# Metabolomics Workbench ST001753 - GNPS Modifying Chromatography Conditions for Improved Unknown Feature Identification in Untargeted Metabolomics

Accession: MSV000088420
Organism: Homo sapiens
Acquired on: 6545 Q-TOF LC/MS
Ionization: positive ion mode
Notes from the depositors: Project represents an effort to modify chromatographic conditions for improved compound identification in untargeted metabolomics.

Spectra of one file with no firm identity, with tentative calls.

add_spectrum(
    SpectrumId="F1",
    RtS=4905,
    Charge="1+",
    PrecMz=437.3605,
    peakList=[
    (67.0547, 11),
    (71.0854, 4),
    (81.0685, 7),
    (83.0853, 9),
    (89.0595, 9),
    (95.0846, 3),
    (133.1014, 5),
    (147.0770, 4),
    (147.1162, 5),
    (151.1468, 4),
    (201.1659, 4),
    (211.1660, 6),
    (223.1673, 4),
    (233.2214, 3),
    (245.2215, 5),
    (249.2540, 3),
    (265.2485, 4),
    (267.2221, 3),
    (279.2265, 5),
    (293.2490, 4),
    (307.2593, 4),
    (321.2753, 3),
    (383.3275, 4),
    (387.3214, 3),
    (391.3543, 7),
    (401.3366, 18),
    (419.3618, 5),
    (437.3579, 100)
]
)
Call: Losses from the precursor: CH2O2 to 391.3543, 3 H2O to 383.3275. Low-mass fragments fit 147.1162 C11H15+, 133.1014 C10H13+, 89.0595 C4H9O2+, 83.0853 C6H11+, 71.0854 C5H11+. Commonly read as 89.0595 (polyethylene glycol unit), though other structures fit. Formula: undetermined. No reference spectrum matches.

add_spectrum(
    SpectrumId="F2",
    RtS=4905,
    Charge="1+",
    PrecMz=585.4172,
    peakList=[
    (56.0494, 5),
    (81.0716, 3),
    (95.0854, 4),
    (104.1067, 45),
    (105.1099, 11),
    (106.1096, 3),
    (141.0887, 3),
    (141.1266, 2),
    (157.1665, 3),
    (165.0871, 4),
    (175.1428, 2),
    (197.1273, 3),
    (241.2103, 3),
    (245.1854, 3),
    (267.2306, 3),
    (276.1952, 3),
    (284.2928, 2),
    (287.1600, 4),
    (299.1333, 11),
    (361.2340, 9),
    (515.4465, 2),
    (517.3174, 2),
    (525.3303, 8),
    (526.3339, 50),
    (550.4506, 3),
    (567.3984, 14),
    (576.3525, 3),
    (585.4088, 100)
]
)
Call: Low-mass fragments fit 104.1067 C5H14NO+, 95.0854 C7H11+, 56.0494 C3H6N+. Commonly read as 104.1067 (choline), though other structures fit. Formula: undetermined. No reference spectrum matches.

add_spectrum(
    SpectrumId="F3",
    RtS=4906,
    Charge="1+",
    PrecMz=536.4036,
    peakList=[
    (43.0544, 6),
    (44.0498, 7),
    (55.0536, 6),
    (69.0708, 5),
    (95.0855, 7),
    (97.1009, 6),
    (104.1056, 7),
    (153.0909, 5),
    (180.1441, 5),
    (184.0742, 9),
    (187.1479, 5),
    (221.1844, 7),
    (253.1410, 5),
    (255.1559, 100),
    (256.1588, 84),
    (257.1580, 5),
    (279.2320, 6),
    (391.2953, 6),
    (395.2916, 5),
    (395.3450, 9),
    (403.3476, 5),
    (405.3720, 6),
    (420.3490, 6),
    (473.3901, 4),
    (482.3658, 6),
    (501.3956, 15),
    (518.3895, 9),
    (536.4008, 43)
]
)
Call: Low-mass fragments fit 97.1009 C7H13+, 95.0855 C7H11+, 44.0498 C2H6N+, 43.0544 C3H7+. Formula: undetermined. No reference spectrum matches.

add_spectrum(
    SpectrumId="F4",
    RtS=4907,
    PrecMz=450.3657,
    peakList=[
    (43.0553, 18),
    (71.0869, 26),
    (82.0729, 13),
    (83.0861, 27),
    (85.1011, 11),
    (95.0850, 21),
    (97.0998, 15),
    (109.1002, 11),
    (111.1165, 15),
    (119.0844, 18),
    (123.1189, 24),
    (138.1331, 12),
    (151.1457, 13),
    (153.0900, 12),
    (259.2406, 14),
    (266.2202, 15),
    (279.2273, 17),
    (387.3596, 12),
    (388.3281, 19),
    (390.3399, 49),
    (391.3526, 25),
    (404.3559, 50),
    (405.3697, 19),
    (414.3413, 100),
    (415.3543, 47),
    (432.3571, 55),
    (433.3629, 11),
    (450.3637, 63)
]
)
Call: Low-mass fragments fit 111.1165 C8H15+, 95.0850 C7H11+, 85.1011 C6H13+. Formula: undetermined. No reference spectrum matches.

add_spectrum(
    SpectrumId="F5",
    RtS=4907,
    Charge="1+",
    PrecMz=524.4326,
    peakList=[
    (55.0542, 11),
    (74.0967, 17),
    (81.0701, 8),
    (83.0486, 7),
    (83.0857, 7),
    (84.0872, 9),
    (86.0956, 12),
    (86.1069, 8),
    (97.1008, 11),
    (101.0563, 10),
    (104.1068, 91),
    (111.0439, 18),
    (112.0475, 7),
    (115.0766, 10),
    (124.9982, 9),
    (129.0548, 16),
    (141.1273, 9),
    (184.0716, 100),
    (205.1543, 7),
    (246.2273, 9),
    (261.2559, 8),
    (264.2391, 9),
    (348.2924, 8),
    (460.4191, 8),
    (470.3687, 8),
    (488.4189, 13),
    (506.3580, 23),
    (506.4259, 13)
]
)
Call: Low-mass fragments fit 141.1273 C9H17O+, 129.0548 C6H9O3+, 111.0439 C6H7O2+, 104.1068 C5H14NO+, 97.1008 C7H13+, 83.0857 C6H11+, 83.0486 C5H7O+, 81.0701 C6H9+, 74.0967 C4H12N+, 55.0542 C4H7+. Commonly read as 104.1068 (choline), though other structures fit. Formula: undetermined. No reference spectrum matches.

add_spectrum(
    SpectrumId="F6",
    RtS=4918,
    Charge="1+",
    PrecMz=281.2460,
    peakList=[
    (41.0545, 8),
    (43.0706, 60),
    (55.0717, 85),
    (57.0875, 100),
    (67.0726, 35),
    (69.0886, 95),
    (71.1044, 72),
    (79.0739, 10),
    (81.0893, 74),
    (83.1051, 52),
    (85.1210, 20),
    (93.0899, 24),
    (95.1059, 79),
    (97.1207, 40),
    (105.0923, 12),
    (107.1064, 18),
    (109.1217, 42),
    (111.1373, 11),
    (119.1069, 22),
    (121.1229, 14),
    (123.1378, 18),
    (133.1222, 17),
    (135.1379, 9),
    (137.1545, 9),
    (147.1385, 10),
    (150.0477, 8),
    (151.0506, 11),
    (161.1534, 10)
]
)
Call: Low-mass fragments fit 161.1534 C9H21O2+, 133.1222 C7H17O2+, 119.1069 C6H15O2+. Formula: undetermined. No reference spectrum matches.

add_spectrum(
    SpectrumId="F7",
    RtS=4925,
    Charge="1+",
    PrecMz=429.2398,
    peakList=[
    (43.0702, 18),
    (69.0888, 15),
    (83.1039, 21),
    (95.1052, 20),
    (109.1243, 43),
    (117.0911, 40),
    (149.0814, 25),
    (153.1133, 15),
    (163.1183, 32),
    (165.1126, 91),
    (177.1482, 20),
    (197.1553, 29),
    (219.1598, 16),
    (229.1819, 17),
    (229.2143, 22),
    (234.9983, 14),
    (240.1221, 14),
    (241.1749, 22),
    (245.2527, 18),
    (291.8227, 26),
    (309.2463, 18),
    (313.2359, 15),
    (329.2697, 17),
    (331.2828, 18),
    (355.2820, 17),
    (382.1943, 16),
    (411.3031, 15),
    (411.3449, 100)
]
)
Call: Low-mass fragments fit 153.1133 C7H13N4+, 117.0911 C6H13O2+. Formula: undetermined. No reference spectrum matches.

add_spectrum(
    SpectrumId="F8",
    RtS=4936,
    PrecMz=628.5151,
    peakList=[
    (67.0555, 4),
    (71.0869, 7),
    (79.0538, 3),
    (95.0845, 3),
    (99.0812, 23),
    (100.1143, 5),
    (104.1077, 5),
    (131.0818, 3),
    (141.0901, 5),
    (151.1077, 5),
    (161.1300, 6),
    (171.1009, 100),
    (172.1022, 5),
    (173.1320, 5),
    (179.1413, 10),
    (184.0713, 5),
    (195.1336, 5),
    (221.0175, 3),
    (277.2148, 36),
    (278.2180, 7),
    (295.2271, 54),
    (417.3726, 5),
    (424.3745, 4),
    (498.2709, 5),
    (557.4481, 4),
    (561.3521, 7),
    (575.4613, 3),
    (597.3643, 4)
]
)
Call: Ion formula probably C36H70NO7+. (p = 0.58).
Peak formulas, by exact mass: 99.0812 C6H11O+; 141.0901 C8H13O2+; 171.1009 C9H15O3+; 173.1320 C13H17+; 277.2148 C18H29O2+; 295.2271 C18H31O3+
